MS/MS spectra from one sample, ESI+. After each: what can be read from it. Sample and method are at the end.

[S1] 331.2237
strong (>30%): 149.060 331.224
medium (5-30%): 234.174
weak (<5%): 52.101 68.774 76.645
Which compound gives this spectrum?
Best ion formula, uncertain: C19H32NaO3+. This ion alone may not settle the call. RT = 7.4 min.
Assigned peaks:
- 149.060 = C9H9O2+ (loss of C10H23NaO)
- 331.224 = C19H32NaO3+ (precursor)

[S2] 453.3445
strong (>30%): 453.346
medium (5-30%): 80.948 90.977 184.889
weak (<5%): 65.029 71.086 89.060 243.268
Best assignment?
By mass alone: 89.060 C4H9O2+, 71.086 C5H11+. RT = 8.5 min

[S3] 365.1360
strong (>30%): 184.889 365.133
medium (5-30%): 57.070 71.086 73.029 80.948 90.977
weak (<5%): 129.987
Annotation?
By mass alone: 73.029 C3H5O2+, 71.086 C5H11+, 57.070 C4H9+. RT = 8.8 min

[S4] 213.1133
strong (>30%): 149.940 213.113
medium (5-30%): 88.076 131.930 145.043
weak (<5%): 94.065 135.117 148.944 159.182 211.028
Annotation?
Likely inorganic or metal-containing ion. A better scan would help confirm this. RT = 8.2 min

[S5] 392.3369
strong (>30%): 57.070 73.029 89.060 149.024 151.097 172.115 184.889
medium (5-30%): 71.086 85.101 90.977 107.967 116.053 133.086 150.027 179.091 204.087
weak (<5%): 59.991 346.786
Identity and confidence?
Ion C21H46NO5+, likely [M+NH4]+ of C21H42O5; structure open. RT = 8.4 min.
Assigned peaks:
- 57.070 = C4H9+
- 71.086 = C5H11+
- 73.029 = C3H5O2+
- 85.101 = C6H13+
- 151.097 = C6H15O4+
- 179.091 = C7H15O5+
Chance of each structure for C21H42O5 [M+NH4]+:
- CCCCCCCCCCCCCCOCCOCCOCCOC=O (in silico) (0.19)
- none of these (0.81)

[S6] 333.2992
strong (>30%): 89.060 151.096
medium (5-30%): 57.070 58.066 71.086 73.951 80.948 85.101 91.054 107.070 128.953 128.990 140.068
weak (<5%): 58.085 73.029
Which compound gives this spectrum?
Tentatively 2-[2-(2-tridecoxyethoxy)ethoxy]ethanol, CCCCCCCCCCCCCOCCOCCOCCO or a related isomer (C19H40O4, [M+H]+). Likely class: Organooxygen compounds. RT = 7.5 min.
Assigned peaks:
- 57.070 = C4H9+
- 71.086 = C5H11+
- 73.029 = C3H5O2+
- 85.101 = C6H13+
- 91.054 = C7H7+
- 107.070 = C4H11O3+
- 151.096 = C6H15O4+ (loss of C13H26)
Chance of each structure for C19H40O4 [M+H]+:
- 2-[2-(2-tridecoxyethoxy)ethoxy]ethanol, CCCCCCCCCCCCCOCCOCCOCCO (0.54)
- 2-[2-[2-(11-methyldodecoxy)ethoxy]ethoxy]ethanol, CC(C)CCCCCCCCCCOCCOCCOCCO (0.06)
- none of these (0.40)

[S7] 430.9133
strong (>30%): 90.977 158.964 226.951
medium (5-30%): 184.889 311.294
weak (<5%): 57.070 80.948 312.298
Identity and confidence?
Probably not a sample metabolite as such: salt cluster ion, C6H6O12Na7+. RT = 8.5 min

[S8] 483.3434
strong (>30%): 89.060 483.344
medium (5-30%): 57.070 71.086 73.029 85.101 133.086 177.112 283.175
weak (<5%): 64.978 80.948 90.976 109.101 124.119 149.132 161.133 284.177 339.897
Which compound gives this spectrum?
Best ion formula, uncertain: C29H48NaO4+. This spectrum alone may not be enough to confirm it. RT = 7.2 min.
Assigned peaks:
- 57.070 = C4H9+
- 71.086 = C5H11+
- 73.029 = C3H5O2+
- 85.101 = C6H13+
- 109.101 = C8H13+
- 161.133 = C12H17+
- 483.344 = C29H48NaO4+ (precursor)

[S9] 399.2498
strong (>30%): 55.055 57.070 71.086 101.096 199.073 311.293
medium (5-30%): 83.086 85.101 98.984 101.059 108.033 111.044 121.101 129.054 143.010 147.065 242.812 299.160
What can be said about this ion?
[M+H]+ of C18H39O7P, probably Tri(butoxyethyl)phosphate, CCCCOCCOP(=O)(OCCOCCCC)OCCOCCCC. Likely class: Organic phosphoric acids and derivatives. RT = 7.3 min.
Assigned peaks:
- 55.055 = C4H7+
- 57.070 = C4H9+ from *CCCC
- 71.086 = C5H11+
- 83.086 = C6H11+
- 85.101 = C6H13+
- 98.984 = H4O4P+
- 101.059 = C5H9O2+
- 101.096 = C6H13O+ from *CCOCCCC
- 111.044 = C6H7O2+
- 121.101 = C9H13+
- 129.054 = C6H9O3+
- 143.010 = C2H8O5P+
- 147.065 = C6H11O4+
- 199.073 = C6H16O5P+
Chance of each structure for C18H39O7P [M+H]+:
- Tri(butoxyethyl)phosphate, CCCCOCCOP(=O)(OCCOCCCC)OCCOCCCC (0.76)
- none of these (0.24)

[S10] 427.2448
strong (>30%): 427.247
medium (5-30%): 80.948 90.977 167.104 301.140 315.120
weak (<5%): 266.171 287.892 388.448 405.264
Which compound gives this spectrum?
Best ion formula, uncertain: C24H36NaO5+. A better scan would help confirm this. RT = 7.6 min

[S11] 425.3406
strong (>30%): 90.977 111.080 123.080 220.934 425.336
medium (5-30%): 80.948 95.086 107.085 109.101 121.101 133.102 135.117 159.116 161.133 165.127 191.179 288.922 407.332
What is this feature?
Best ion formula, uncertain: C29H45O2+. RT = 7.8 min.
Assigned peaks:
- 95.086 = C7H11+
- 107.085 = C8H11+
- 109.101 = C8H13+
- 111.080 = C7H11O+
- 121.101 = C9H13+
- 123.080 = C8H11O+
- 133.102 = C10H13+
- 135.117 = C10H15+
- 159.116 = C12H15+
- 161.133 = C12H17+
- 165.127 = C11H17O+
- 191.179 = C14H23+
- 407.332 = C29H43O+ (loss of H2O)
- 425.336 = C29H45O2+ (precursor)
Chance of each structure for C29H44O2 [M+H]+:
- CC(C)=CC(=O)CC(C)C1CCC2C3CC=C4C(C)(C)C(=O)CCC4(C)C3CCC12C (0.15)
- CC(C)C(=O)CCC(C)C1CCC2C3CC=C4C5(CC5)C(=O)CCC4(C)C3CCC12C (0.09)
- C=C(C)C1CCC2(C)CCC3(C=O)C(CCC4C5(C)CCC(=O)C(C)C5CCC43C)C12 (0.04)
- none of these (0.72)

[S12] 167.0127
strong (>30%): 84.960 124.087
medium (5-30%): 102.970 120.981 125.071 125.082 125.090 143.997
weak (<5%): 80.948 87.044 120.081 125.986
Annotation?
Probably not a sample metabolite as such: calcium adduct ion, CaC5H7N2O2+. RT = 8.3 min

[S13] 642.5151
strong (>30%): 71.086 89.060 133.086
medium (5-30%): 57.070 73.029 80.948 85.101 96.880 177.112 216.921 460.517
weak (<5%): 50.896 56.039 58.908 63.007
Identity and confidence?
Tentatively CCCCCCCCCCCCCCCOCCOCCOCCOCCOCCOCCOCCOCCOCCO or a related isomer (C33H68O10, [M+NH4]+). RT = 8.0 min.
Assigned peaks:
- 57.070 = C4H9+
- 71.086 = C5H11+
- 73.029 = C3H5O2+
- 85.101 = C6H13+
- 89.060 = C4H9O2+
- 133.086 = C6H13O3+
- 177.112 = C8H17O4+
Chance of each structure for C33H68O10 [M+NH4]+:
- CCCCCCCCCCCCCCCOCCOCCOCCOCCOCCOCCOCCOCCOCCO (0.57)
- none of these (0.43)

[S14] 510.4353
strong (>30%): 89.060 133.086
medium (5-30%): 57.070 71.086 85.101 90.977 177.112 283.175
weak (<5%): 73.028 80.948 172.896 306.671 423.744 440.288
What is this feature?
Tentatively CCCCCCCCCCCCCCCOCCOCCOCCOCCOCCOCCO or a related isomer (C27H56O7, [M+NH4]+). Likely class: Organooxygen compounds. RT = 8.1 min.
Assigned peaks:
- 57.070 = C4H9+
- 71.086 = C5H11+
- 85.101 = C6H13+
- 283.175 = C12H27O7+
Chance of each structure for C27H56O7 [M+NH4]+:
- CCCCCCCCCCCCCCCOCCOCCOCCOCCOCCOCCO (0.65)
- none of these (0.35)

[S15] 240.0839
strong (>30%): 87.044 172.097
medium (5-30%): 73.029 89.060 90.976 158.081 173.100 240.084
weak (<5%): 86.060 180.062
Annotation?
Ion C9H15NNaO5+, likely [M+Na]+ of C9H15NO5; structure open. This ion alone may not settle the call. RT = 8.4 min.
Assigned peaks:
- 73.029 = C3H5O2+ (loss of C6H10NNaO3)
- 86.060 = C4H8NO+ (loss of C5H7NaO4)
- 87.044 = C4H7O2+ (loss of C5H8NNaO3)
- 89.060 = C4H9O2+ (loss of C5H6NNaO3)
- 158.081 = C7H12NO3+ (loss of C2H3NaO2)
- 172.097 = C8H14NO3+ (loss of CHNaO2)
- 240.084 = C9H15NNaO5+ (precursor)

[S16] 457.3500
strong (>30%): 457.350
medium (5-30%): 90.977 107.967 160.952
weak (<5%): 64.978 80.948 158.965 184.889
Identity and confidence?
The ion is C24H50NaO6+. This ion alone may not settle the call. RT = 7.8 min

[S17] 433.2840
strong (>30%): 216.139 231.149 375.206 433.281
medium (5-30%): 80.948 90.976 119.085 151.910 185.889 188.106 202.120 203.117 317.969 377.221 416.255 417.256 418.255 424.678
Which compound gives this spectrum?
Precursor loses C4H8 to 377.221. Candidate ion formulas, none certain: C28H37N2O2+, score 0.83. If right, neutral C28H36N2O2, [M+H]+. Under C28H37N2O2+: assigned ions: 377.221 C24H29N2O2+, 375.206 C24H27N2O2+, 231.149 C14H19N2O+, 216.139 C14H18NO+, 203.117 C12H15N2O+, 188.106 C12H14NO+, 119.085 C9H11+. RT = 8.5 min

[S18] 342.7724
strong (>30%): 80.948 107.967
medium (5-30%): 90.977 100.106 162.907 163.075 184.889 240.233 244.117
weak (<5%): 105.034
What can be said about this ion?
Likely inorganic or metal-containing ion. RT = 8.9 min

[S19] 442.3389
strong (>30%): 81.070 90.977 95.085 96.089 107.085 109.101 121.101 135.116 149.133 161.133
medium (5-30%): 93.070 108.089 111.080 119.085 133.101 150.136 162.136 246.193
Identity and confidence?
By mass alone: 161.133 C12H17+, 149.133 C11H17+, 135.116 C10H15+, 133.101 C10H13+, 121.101 C9H13+, 119.085 C9H11+, 109.101 C8H13+, 107.085 C8H11+, 95.085 C7H11+, 93.070 C7H9+, 81.070 C6H9+. RT = 7.2 min

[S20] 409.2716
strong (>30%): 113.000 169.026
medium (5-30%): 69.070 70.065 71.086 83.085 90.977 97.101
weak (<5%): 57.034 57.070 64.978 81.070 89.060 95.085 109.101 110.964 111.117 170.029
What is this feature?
Ion C20H42O6P+, likely [M+H]+ of C20H41O6P; structure open. RT = 7.5 min.
Assigned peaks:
- 69.070 = C5H9+
- 71.086 = C5H11+
- 83.085 = C6H11+
- 97.101 = C7H13+
- 111.117 = C8H15+
- 113.000 = CH6O4P+
- 169.026 = C4H10O5P+
Chance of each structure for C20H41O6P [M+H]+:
- CCCCCCCCCCCCCCCC1OCC(COP(=O)(O)OC)O1 (in silico) (0.19)
- none of these (0.81)

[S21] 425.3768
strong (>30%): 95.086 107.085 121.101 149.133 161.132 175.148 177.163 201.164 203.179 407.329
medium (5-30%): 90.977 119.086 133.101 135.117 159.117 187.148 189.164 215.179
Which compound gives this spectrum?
The ion is C30H49O+. Likely class: Prenol lipids. RT = 8.2 min.
Assigned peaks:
- 95.086 = C7H11+
- 107.085 = C8H11+
- 119.086 = C9H11+
- 121.101 = C9H13+
- 133.101 = C10H13+
- 135.117 = C10H15+
- 149.133 = C11H17+
- 159.117 = C12H15+
- 161.132 = C12H17+
- 175.148 = C13H19+
- 177.163 = C13H21+
- 187.148 = C14H19+
- 189.164 = C14H21+
- 201.164 = C15H21+
- 203.179 = C15H23+
- 215.179 = C16H23+
Chance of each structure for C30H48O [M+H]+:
- Lupenone, C=C(C)C1CCC2(C)CCC3(C)C(CCC4C5(C)CCC(=O)C(C)(C)C5CCC43C)C12 (0.41)
- none of these (0.59)

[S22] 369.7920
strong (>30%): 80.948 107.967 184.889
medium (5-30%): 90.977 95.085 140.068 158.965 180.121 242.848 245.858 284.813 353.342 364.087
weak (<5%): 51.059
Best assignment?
Likely inorganic or metal-containing ion. RT = 8.7 min

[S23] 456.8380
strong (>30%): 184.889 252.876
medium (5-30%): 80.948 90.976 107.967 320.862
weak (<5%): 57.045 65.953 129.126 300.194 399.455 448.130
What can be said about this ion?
Likely inorganic or metal-containing ion. RT = 8.4 min

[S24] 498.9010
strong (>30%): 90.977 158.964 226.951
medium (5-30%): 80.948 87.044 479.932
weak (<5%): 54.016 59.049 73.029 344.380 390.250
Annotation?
Probably not a sample metabolite as such: salt cluster ion, C7H3O10F6Na6+. RT = 8.0 min

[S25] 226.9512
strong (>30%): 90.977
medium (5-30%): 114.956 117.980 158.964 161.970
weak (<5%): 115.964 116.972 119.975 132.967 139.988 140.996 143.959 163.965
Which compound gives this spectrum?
Likely inorganic or metal-containing ion. RT = 8.2 min

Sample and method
Organism or sample type: Mus musculus
MS platform: Q Exactive
Preparation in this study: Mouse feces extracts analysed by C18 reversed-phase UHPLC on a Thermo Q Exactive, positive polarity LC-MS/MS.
Genotype: wild type
Material: feces
Medium: normal chow diet
Study: SEED - Fpr1
Tags: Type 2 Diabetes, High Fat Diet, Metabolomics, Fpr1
